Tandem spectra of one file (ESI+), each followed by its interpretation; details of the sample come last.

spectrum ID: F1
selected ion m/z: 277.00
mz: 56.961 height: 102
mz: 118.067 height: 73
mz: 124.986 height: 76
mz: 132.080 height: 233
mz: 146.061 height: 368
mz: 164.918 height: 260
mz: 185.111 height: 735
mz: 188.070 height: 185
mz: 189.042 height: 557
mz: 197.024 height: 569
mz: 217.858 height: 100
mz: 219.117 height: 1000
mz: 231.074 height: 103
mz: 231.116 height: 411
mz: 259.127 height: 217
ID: Reads as inorganic or metal-containing ion. This scan alone may not settle the call. Estimated probability 0.78. Elutes at 4.2 min.

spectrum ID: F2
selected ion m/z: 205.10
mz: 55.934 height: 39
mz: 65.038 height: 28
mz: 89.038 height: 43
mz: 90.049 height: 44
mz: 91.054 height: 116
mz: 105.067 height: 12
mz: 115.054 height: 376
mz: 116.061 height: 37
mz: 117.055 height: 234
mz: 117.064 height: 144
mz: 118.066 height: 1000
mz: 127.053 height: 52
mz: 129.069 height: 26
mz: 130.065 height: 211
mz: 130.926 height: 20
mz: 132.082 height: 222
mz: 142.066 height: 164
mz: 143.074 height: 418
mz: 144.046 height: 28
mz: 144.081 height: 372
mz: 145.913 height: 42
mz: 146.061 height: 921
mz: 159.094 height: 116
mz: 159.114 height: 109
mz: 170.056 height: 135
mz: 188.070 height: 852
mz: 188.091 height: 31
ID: Small ions: 115.054 C9H7+, 91.054 C7H7+. No confident formula. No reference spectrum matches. Elutes at 4.2 min.

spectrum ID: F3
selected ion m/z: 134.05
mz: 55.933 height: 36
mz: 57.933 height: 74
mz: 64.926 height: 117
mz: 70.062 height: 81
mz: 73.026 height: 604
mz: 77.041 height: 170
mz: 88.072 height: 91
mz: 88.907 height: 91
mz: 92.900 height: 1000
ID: Reads as inorganic or metal-containing ion. This scan alone may not settle the call. Estimated probability 0.78. Elutes at 4.2 min.

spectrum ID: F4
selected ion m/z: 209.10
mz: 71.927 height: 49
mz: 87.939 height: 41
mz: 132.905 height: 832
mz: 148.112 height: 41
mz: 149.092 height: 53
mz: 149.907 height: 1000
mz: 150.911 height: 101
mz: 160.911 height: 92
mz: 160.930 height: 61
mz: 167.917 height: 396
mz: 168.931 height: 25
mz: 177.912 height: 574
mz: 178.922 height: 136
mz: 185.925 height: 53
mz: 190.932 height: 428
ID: Reads as inorganic or metal-containing ion. Estimated probability 0.80. Elutes at 4.2 min.

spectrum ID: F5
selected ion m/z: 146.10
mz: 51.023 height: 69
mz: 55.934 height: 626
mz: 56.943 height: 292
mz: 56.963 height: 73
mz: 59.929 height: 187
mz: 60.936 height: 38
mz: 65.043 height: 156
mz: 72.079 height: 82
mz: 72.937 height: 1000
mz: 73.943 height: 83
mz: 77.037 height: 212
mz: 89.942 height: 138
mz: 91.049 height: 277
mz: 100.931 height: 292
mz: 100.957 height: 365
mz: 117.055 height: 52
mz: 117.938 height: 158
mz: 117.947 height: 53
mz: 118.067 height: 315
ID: Reads as inorganic or metal-containing ion. Estimated probability 0.80. Elutes at 4.2 min.

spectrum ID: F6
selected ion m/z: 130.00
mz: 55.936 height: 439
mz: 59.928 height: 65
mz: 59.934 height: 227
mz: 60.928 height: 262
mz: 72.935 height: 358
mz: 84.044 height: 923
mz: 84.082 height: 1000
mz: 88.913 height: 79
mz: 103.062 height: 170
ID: Reads as inorganic or metal-containing ion. This scan alone may not settle the call. Estimated probability 0.78. Elutes at 4.2 min.

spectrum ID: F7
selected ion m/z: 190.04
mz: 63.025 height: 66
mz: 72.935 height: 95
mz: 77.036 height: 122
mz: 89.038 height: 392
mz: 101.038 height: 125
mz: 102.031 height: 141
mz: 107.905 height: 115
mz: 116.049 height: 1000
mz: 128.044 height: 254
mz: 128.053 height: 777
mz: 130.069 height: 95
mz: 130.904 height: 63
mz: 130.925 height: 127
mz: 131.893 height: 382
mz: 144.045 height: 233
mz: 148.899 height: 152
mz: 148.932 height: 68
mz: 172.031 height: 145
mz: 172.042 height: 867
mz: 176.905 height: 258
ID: Reads as inorganic or metal-containing ion. This scan alone may not settle the call. Estimated probability 0.78. Elutes at 4.2 min.

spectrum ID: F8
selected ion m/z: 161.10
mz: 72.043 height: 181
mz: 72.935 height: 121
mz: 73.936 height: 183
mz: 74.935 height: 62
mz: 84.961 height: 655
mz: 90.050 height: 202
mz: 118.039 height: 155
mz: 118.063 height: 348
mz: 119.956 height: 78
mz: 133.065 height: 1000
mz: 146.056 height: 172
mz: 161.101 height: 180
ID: Reads as inorganic or metal-containing ion. This scan alone may not settle the call. Estimated probability 0.78. Elutes at 4.2 min.

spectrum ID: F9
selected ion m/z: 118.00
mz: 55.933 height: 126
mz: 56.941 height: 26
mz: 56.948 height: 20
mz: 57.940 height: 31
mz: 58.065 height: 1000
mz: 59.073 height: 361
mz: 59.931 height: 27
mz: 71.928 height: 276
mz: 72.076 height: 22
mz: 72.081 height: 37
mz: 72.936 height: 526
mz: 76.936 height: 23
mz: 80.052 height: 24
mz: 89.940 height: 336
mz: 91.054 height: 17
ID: Reads as inorganic or metal-containing ion. Estimated probability 0.80. Elutes at 4.2 min.

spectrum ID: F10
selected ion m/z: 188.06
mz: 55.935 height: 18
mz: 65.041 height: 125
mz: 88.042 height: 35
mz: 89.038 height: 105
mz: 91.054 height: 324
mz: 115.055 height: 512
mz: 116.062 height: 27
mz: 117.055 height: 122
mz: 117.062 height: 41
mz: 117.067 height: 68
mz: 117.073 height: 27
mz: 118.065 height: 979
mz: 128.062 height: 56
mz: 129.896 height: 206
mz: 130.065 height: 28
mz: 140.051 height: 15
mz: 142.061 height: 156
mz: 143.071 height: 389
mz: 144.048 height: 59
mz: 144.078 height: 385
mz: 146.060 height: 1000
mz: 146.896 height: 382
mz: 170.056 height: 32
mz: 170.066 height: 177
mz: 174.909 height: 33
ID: Reads as inorganic or metal-containing ion. This scan alone may not settle the call. Estimated probability 0.78. Elutes at 4.2 min.

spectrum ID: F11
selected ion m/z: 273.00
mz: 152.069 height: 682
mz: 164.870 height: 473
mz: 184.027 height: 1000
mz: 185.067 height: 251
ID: Reads as inorganic or metal-containing ion. This scan alone may not settle the call. Estimated probability 0.78. Elutes at 4.2 min.

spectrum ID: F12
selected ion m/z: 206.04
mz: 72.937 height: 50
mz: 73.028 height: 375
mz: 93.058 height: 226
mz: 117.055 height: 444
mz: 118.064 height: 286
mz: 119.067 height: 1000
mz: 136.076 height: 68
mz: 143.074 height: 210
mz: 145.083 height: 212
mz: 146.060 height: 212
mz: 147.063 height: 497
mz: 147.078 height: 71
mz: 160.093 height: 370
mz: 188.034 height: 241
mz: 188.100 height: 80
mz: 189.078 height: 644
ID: Reads as siloxane background ion. This scan alone may not settle the call. Estimated probability 0.93. Elutes at 4.2 min.

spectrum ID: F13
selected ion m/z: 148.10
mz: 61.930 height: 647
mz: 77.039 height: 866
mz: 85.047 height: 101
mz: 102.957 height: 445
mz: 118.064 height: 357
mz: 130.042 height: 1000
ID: Reads as inorganic or metal-containing ion. This scan alone may not settle the call. Estimated probability 0.78. Elutes at 4.2 min.

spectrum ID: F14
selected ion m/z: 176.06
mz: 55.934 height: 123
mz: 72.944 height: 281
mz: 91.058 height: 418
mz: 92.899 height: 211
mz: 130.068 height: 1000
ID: Reads as inorganic or metal-containing ion. This scan alone may not settle the call. Estimated probability 0.78. Elutes at 4.2 min.

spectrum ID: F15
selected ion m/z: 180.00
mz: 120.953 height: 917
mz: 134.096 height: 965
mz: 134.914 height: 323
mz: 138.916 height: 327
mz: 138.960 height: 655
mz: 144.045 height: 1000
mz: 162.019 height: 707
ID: Reads as inorganic or metal-containing ion. This scan alone may not settle the call. Estimated probability 0.78. Elutes at 4.2 min.

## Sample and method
Species: Mus musculus
MS platform: ABI Sciex 5600 TripleTOF
Study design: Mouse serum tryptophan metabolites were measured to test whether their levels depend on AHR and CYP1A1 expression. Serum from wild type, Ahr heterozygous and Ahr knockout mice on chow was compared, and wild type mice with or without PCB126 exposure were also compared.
Run details: treatment: none (chow diet); material: serum; genotype: Ahr knockout (Ahr-/-)
Project: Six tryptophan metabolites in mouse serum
